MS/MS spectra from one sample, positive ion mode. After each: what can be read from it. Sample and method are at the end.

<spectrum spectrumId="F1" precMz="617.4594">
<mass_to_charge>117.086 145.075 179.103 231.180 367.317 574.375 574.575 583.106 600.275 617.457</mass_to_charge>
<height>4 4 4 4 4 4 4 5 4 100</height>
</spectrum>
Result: Best ion formula, uncertain: C32H66NaO9+. Another ion of the same compound would help confirm this. Elutes at 10.6 min.

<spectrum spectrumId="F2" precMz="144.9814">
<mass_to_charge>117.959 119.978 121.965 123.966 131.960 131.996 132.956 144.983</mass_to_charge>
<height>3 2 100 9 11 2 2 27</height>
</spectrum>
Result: Likely inorganic or metal-containing ion. Elutes at 11.0 min.

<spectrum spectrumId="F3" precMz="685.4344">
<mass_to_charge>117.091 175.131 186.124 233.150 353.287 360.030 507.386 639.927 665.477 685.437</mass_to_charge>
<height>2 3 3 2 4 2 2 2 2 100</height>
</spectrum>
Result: Best ion formula, uncertain: C42H63NaO4P+. Another ion of the same compound would help confirm this. Elutes at 11.1 min.

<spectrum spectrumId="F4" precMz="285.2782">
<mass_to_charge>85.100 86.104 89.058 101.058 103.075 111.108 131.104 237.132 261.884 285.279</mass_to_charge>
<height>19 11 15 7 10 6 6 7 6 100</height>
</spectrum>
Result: Ion formula C18H37O2+; adduct and structure open. Elutes at 11.1 min.

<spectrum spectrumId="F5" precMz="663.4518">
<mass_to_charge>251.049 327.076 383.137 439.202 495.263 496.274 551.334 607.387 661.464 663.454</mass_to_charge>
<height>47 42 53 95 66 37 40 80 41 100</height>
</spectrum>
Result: Ion C42H64O4P+, likely [M+H]+ of C42H63O4P; structure open. Class: Organic phosphoric acids and derivatives. Elutes at 11.1 min.
Structure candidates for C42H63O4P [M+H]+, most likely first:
Tris(2,4-di-tert-butylphenyl)phosphate, CC(C)(C)c1ccc(OP(=O)(Oc2ccc(C(C)(C)C)cc2C(C)(C)C)Oc2ccc(C(C)(C)C)cc2C(C)(C)C)c(C(C)(C)C)c1, p=32%
tris(2,6-ditert-butylphenyl) phosphate, CC(C)(C)c1cccc(C(C)(C)C)c1OP(=O)(Oc1c(C(C)(C)C)cccc1C(C)(C)C)Oc1c(C(C)(C)C)cccc1C(C)(C)C, p=4%
CC(C)(C)c1cc(OP(=O)(Oc2ccc(C(C)(C)C)cc2C(C)(C)C)Oc2ccc(C(C)(C)C)cc2C(C)(C)C)cc(C(C)(C)C)c1, p=3%
other, p=61%
Peaks:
327.076 = C18H16O4P+
383.137 = C22H24O4P+
439.202 = C26H32O4P+
495.263 = C30H40O4P+ (loss of C12H24)
607.387 = C38H56O4P+ (loss of C4H8)
663.454 = C42H64O4P+ precursor

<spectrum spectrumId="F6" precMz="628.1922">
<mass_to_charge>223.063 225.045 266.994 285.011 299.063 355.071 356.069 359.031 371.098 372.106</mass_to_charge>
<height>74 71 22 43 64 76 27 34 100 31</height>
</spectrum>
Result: Likely siloxane background ion. Elutes at 11.3 min.

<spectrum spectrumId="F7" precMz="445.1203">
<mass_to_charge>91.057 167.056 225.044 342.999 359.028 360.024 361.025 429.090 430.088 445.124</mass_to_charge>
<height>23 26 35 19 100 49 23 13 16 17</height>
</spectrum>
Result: Likely siloxane background ion. Elutes at 11.3 min.

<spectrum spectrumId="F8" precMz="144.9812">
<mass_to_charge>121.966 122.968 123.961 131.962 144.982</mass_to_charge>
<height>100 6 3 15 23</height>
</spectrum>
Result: Likely inorganic or metal-containing ion. Elutes at 11.4 min.

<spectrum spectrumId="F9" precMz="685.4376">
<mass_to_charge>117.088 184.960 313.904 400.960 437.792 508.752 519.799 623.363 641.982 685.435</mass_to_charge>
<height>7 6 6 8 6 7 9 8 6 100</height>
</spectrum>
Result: Ion formula C42H63NaO4P+; adduct and structure open. Another ion of the same compound would help confirm this. Elutes at 11.6 min.

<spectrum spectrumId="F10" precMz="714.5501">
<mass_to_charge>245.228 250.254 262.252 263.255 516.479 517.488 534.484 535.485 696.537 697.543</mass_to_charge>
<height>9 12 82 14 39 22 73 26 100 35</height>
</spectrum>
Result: A weak lead: HexCer 34:2;O3, C40H75NO9, [M+H]+. Elutes at 11.7 min.
Peaks:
250.254 = C17H32N+
262.252 = C18H32N+
516.479 = C34H62NO2+ (loss of C6H14O7)
534.484 = C34H64NO3+ (loss of C6H12O6)
696.537 = C40H74NO8+ (loss of H2O)

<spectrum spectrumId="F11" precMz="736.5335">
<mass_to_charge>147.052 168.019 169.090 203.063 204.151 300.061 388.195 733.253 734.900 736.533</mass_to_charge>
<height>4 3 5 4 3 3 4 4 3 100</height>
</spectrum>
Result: Ion formula C40H75NNaO9+; adduct and structure open. Another ion of the same compound would help confirm this. Elutes at 11.7 min.

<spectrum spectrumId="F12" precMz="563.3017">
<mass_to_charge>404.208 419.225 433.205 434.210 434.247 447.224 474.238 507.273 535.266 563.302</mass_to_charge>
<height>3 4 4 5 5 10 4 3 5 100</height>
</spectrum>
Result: Precursor loses C2H4 to 535.266. No confident formula. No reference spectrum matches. Elutes at 11.8 min.

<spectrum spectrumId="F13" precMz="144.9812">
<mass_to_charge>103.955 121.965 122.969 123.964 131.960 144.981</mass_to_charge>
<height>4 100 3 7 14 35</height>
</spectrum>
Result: Likely inorganic or metal-containing ion. Elutes at 11.9 min.

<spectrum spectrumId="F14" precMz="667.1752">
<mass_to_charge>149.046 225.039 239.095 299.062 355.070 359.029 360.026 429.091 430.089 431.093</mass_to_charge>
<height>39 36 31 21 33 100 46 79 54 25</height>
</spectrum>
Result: Likely siloxane background ion. Elutes at 12.1 min.

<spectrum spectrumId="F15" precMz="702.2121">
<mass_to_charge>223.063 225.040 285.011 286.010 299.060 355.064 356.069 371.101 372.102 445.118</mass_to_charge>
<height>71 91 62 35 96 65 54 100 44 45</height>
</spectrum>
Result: Likely siloxane background ion. A better scan would help confirm this. Elutes at 12.1 min.

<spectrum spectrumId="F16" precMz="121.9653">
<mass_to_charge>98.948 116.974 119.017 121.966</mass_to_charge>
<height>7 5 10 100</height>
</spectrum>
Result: Likely inorganic or metal-containing ion. A better scan would help confirm this. Elutes at 12.1 min.

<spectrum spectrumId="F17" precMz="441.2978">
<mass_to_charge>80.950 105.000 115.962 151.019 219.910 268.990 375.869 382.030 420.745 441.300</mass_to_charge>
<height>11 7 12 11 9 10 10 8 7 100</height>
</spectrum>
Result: Ion formula C26H42NaO4+; adduct and structure open. Another ion of the same compound would help confirm this. Elutes at 12.1 min.

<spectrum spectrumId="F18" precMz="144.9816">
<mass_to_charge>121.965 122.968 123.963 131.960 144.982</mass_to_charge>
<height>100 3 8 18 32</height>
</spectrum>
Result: Likely inorganic or metal-containing ion. Elutes at 12.3 min.

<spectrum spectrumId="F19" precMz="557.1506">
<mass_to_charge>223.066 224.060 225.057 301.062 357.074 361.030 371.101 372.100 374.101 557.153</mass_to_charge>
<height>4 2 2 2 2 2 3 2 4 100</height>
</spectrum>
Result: No confident formula. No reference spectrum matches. Elutes at 12.4 min.

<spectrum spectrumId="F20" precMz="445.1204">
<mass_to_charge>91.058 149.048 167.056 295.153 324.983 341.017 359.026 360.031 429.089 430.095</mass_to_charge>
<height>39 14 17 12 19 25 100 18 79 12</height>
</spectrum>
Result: Likely siloxane background ion. A better scan would help confirm this. Elutes at 12.4 min.

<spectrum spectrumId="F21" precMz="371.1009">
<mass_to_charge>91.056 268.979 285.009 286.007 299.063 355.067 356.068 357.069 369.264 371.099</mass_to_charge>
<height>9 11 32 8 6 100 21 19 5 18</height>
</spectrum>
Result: Likely siloxane background ion. Elutes at 12.4 min.

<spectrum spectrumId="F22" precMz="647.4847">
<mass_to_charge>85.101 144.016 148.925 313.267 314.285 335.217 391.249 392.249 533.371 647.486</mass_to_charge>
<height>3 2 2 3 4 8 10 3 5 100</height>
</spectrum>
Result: No confident formula. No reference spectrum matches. Elutes at 12.4 min.

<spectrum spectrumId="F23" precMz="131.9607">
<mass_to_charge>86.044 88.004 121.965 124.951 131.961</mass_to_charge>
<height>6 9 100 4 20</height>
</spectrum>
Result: Likely inorganic or metal-containing ion. A better scan would help confirm this. Elutes at 12.5 min.

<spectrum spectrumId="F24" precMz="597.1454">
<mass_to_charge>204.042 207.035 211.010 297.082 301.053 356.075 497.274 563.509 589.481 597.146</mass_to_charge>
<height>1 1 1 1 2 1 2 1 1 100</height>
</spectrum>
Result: Likely siloxane background ion. A better scan would help confirm this. Elutes at 12.6 min.

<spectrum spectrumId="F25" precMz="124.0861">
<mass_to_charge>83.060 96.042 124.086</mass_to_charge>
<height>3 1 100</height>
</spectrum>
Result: Ion formula C6H10N3+; adduct and structure open. A better scan would help confirm this. Elutes at 12.7 min.
Peaks:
83.060 = C4H7N2+ (loss of C2H3N)
124.086 = C6H10N3+ precursor

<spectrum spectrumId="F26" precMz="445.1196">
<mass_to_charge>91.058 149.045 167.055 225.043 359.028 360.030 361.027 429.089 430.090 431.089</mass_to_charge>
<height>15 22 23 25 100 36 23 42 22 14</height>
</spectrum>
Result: Likely siloxane background ion. A better scan would help confirm this. Elutes at 12.7 min.

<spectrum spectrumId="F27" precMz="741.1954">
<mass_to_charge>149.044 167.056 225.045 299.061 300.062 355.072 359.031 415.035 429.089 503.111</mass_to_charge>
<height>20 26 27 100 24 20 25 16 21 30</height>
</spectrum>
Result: Likely siloxane background ion. Elutes at 12.8 min.

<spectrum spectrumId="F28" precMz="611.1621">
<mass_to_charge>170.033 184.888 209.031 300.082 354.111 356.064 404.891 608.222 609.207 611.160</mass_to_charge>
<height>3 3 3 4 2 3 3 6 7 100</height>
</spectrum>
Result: Best ion formula, uncertain: C27H31O16+. A better scan would help confirm this. Elutes at 12.9 min.

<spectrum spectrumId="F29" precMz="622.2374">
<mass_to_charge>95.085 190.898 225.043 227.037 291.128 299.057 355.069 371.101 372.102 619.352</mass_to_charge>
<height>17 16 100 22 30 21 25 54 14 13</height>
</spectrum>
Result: Likely siloxane background ion. A better scan would help confirm this. Elutes at 12.9 min.

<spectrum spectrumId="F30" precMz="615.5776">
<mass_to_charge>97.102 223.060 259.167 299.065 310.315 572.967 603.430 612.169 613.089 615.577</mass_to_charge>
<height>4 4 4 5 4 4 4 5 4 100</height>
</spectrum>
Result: Best ion formula, uncertain: C38H76N2NaO2+. Another ion of the same compound would help confirm this. Elutes at 12.9 min.

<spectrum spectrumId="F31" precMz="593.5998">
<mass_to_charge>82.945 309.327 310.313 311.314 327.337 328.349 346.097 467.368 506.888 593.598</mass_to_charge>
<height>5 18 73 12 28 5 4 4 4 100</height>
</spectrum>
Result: Best ion formula, uncertain: C38H77N2O2+. Elutes at 12.9 min.

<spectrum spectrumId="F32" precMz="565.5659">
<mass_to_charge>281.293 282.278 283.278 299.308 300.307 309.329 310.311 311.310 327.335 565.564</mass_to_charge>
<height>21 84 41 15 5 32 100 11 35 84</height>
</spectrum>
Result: Likely N-[2-(hexadecanoylamino)ethyl]octadecanamide, CCCCCCCCCCCCCCCCCC(=O)NCCNC(=O)CCCCCCCCCCCCCCC or a close isomer (C36H72N2O2, [M+H]+). Class: Fatty Acyls. A better scan would help confirm this. Elutes at 13.1 min.
Structure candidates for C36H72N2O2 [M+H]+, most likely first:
N-[2-(hexadecanoylamino)ethyl]octadecanamide, CCCCCCCCCCCCCCCCCC(=O)NCCNC(=O)CCCCCCCCCCCCCCC, p=74%
other, p=26%
Peaks:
281.293 = C18H37N2+
282.278 = C18H36NO+
310.311 = C20H40NO+
327.335 = C20H43N2O+
565.564 = C36H73N2O2+ precursor

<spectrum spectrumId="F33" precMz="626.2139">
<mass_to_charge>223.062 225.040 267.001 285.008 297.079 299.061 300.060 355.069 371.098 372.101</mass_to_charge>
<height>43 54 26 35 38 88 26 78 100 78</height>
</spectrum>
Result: Likely siloxane background ion. Elutes at 13.1 min.

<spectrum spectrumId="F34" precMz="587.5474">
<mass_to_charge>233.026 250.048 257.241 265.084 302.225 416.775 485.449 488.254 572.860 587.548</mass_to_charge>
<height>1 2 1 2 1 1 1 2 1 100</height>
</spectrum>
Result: Ion formula C36H72N2NaO2+; adduct and structure open. Another ion of the same compound would help confirm this. Elutes at 13.1 min.

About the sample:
Sample origin: Citrus sinensis
Acquired on: maXis 4G
Preparation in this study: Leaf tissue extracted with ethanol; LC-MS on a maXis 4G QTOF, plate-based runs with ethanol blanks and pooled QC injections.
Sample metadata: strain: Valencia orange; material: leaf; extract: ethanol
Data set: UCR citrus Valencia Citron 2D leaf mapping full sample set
Keywords: citrus, HLB, greening, leaf, orange, citron
